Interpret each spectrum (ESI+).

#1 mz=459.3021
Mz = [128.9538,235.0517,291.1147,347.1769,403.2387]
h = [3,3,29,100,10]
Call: Best ion formula, uncertain: C28H44O3P+. Retention time: 790 s.
Structure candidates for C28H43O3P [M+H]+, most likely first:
bis(2,4-ditert-butylphenyl) hydrogen phosphite, CC(C)(C)c1ccc(OP(O)Oc2ccc(C(C)(C)C)cc2C(C)(C)C)c(C(C)(C)C)c1: 0.45
something else: 0.55

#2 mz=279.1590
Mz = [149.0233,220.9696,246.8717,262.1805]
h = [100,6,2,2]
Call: C16H23O4+; most likely C16H22O4 as [M+H]+. No structure assigned. This scan alone may not settle the call. Retention time: 799 s.
Structure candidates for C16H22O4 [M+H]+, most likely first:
Dibutyl phthalate, CCCCOC(=O)c1ccccc1C(=O)OCCCC: 0.25
Diisobutyl phthalate, CC(C)COC(=O)c1ccccc1C(=O)OCC(C)C: 0.06
Octyl hydrogen phthalate, CCCCCCCCOC(=O)c1ccccc1C(=O)O: 0.05
something else: 0.64

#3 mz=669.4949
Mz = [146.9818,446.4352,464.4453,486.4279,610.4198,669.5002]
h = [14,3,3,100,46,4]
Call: Fragments: 610.4198 C32H62NNaO6P+, 486.4279 C30H57NNaO2+, 146.9818 C2H5NaO4P+. Tentatively the lipid SM 30:1;O2 (C35H71N2O6P, [M+Na]+). Retention time: 820 s.

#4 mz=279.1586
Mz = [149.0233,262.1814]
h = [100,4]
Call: C16H23O4+; most likely C16H22O4 as [M+H]+. No structure assigned. Likely class: Benzene and substituted derivatives. Retention time: 873 s.
Structure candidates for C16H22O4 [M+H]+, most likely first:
Dibutyl phthalate, CCCCOC(=O)c1ccccc1C(=O)OCCCC: 0.30
Diisobutyl phthalate, CC(C)COC(=O)c1ccccc1C(=O)OCC(C)C: 0.11
MEHP, CCCCC(CC)COC(=O)c1ccccc1C(=O)O: 0.07
Octyl hydrogen phthalate, CCCCCCCCOC(=O)c1ccccc1C(=O)O: 0.05
something else: 0.47

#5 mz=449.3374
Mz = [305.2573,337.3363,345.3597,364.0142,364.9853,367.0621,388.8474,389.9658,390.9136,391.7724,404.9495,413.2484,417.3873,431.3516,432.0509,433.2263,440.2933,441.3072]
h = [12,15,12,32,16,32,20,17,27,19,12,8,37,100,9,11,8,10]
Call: Best ion formula, uncertain: C26H45N2O4+. This scan alone may not settle the call. Some main peaks are unassigned, so the spectrum may be mixed. Retention time: 804 s.

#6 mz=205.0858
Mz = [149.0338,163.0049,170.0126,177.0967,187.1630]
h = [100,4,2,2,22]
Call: Best ion formula, uncertain: C12H13O3+. This scan alone may not settle the call. Some main peaks are unassigned, so the spectrum may be mixed. Retention time: 911 s.

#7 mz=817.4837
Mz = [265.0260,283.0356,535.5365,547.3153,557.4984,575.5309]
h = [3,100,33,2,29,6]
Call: Best ion formula, uncertain: C40H75NaO13P+. This scan alone may not settle the call. Retention time: 830 s.

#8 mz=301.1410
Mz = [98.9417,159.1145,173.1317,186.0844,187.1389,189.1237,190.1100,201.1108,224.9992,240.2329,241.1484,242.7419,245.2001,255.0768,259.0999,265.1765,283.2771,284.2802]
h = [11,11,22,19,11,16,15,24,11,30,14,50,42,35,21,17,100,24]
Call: Best ion formula, uncertain: C16H22NaO4+. This scan alone may not settle the call. Some main peaks are unassigned, so the spectrum may be mixed. Retention time: 820 s.

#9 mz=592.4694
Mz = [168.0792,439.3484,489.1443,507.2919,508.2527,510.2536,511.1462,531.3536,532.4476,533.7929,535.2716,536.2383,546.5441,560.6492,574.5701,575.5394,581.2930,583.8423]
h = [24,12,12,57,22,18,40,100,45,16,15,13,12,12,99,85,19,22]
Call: Mass differences fit C2H4O2 to 532.4476. Ion formula C32H67NO6P+; adduct and structure open. This scan alone may not settle the call. Some main peaks are unassigned, so the spectrum may be mixed. Retention time: 897 s.

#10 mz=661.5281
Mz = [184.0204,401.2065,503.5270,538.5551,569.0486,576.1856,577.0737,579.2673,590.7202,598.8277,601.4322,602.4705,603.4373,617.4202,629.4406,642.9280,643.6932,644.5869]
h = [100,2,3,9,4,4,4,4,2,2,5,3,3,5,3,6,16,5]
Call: Best ion formula, uncertain: C36H74N2O6P+. This scan alone may not settle the call. Some main peaks are unassigned, so the spectrum may be mixed. Retention time: 903 s.

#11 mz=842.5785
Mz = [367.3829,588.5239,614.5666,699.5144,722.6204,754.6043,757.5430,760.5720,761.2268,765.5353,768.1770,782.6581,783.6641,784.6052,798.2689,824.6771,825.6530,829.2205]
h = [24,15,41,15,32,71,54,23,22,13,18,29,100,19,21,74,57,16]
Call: Best ion formula, uncertain: C50H76N5O6+. This ion alone may not settle the call. Retention time: 884 s.

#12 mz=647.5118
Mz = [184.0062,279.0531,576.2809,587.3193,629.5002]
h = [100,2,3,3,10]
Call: Best ion formula, uncertain: C35H72N2O6P+. This scan alone may not settle the call. Retention time: 831 s.

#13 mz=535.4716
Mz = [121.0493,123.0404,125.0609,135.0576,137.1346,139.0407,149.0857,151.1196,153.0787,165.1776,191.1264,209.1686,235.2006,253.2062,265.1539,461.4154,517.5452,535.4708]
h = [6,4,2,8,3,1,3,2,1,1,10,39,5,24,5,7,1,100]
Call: Ion formula C34H63O4+; adduct and structure open. This scan alone may not settle the call. Retention time: 828 s.

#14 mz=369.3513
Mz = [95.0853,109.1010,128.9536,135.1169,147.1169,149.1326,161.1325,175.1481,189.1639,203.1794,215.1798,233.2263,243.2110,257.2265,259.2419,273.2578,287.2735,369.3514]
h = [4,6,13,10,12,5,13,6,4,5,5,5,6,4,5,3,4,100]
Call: Main product ions: 161.1325 C12H17+, 147.1169 C11H15+. Tentatively Cholesterol, CC(C)CCCC(C)C1CCC2C3CC=C4CC(O)CCC4(C)C3CCC12C (C27H46O, [M+H-H2O]+). Likely class: Steroids and steroid derivatives. Retention time: 801 s.
Structure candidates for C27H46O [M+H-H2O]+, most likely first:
Cholesterol, CC(C)CCCC(C)C1CCC2C3CC=C4CC(O)CCC4(C)C3CCC12C: 0.61
something else: 0.39

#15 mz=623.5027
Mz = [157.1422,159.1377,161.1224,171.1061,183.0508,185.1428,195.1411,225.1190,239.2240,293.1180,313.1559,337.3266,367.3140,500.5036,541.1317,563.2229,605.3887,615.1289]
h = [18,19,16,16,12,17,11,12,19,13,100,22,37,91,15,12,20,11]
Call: Ion formula C41H67O4+; adduct and structure open. This scan alone may not settle the call. Some main peaks are unassigned, so the spectrum may be mixed. Retention time: 885 s.

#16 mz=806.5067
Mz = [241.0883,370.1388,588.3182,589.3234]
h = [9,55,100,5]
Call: C48H69N3NaO6+; most likely C48H69N3O6 as [M+Na]+. No structure assigned. This scan alone may not settle the call. Retention time: 867 s.
Structure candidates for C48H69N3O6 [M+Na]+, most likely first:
Irganox 3114, CC(C)(C)c1cc(Cn2c(=O)n(Cc3cc(C(C)(C)C)c(O)c(C(C)(C)C)c3)c(=O)n(Cc3cc(C(C)(C)C)c(O)c(C(C)(C)C)c3)c2=O)cc(C(C)(C)C)c1O: 0.30
something else: 0.70

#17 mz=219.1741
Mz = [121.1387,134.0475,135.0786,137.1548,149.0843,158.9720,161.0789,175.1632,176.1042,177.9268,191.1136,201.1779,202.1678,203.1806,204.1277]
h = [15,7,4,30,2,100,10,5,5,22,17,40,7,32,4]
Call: Best ion formula, uncertain: C15H23O+. This scan alone may not settle the call. Some main peaks are unassigned, so the spectrum may be mixed. Retention time: 880 s.

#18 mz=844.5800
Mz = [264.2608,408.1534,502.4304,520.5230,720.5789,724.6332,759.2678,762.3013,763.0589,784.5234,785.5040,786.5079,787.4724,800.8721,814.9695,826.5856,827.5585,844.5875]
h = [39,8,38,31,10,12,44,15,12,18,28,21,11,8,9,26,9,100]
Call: Best ion formula, uncertain: C49H83NO8P+. This scan alone may not settle the call. Retention time: 878 s.

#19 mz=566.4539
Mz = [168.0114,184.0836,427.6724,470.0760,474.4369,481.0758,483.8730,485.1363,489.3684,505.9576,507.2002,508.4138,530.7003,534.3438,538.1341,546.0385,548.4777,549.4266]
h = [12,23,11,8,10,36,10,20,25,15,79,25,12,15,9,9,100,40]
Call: Ion formula C30H65NO6P+; adduct and structure open. This scan alone may not settle the call. Retention time: 887 s.

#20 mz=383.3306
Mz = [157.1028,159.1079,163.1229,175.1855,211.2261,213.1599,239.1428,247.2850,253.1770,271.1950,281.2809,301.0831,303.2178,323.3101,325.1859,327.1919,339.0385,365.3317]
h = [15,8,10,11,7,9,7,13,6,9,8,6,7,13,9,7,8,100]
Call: Mass differences fit C2H4O2 to 323.3101. Low-mass fragments fit 163.1229 C10H15N2+. Retention time: 825 s.

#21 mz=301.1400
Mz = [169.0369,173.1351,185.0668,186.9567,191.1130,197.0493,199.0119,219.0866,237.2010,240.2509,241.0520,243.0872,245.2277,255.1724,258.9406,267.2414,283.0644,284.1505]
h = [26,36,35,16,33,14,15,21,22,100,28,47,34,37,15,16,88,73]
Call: Ion formula C16H22NaO4+; adduct and structure open. This ion alone may not settle the call. Some main peaks are unassigned, so the spectrum may be mixed. Retention time: 848 s.

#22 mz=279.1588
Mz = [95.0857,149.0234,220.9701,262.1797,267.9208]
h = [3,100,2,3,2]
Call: C16H23O4+; most likely C16H22O4 as [M+H]+. No structure assigned. Likely class: Benzene and substituted derivatives. Retention time: 842 s.
Structure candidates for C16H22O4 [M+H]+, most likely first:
Dibutyl phthalate, CCCCOC(=O)c1ccccc1C(=O)OCCCC: 0.30
Diisobutyl phthalate, CC(C)COC(=O)c1ccccc1C(=O)OCC(C)C: 0.11
MEHP, CCCCC(CC)COC(=O)c1ccccc1C(=O)O: 0.07
Octyl hydrogen phthalate, CCCCCCCCOC(=O)c1ccccc1C(=O)O: 0.05
something else: 0.47

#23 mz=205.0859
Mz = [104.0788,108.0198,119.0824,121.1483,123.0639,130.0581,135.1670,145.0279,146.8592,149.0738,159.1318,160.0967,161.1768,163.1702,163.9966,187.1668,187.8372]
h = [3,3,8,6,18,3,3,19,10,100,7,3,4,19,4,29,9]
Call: Best ion formula, uncertain: C12H13O3+. This scan alone may not settle the call. Some main peaks are unassigned, so the spectrum may be mixed. Retention time: 819 s.

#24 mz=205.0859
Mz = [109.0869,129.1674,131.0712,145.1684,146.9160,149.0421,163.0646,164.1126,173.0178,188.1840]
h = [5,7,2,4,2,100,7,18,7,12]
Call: Best ion formula, uncertain: C12H13O3+. This scan alone may not settle the call. Some main peaks are unassigned, so the spectrum may be mixed. Retention time: 794 s.

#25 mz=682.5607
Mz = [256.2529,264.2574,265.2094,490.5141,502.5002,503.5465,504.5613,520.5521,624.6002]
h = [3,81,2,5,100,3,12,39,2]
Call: Mass differences fit C6H12O6 to 502.5002. Ion formula C40H76NO7+; adduct and structure open. This scan alone may not settle the call. Retention time: 859 s.

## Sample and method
Source: Homo sapiens
Mass spectrometer: LTQ Velos ETD
Method: LC-MS/MS lipidomics positive mode
Material: blood plasma
Clinical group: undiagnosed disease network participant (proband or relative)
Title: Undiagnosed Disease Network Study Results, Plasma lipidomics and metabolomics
